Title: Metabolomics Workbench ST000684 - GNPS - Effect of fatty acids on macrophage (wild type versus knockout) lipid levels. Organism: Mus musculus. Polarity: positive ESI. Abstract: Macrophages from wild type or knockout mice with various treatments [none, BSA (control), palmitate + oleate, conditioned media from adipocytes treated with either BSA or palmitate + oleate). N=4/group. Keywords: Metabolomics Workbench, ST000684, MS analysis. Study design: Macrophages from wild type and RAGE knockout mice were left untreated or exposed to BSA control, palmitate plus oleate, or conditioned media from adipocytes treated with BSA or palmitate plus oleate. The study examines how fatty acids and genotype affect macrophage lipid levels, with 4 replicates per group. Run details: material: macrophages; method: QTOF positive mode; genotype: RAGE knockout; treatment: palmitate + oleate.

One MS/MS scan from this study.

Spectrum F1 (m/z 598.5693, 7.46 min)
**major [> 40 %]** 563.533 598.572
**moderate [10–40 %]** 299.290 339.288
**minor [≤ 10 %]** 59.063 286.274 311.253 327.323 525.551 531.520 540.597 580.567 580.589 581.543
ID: Mass differences fit H2O + NH3 to 563.533. Formula candidates: C39H72N3O+ (score 0.16, explains 35%). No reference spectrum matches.
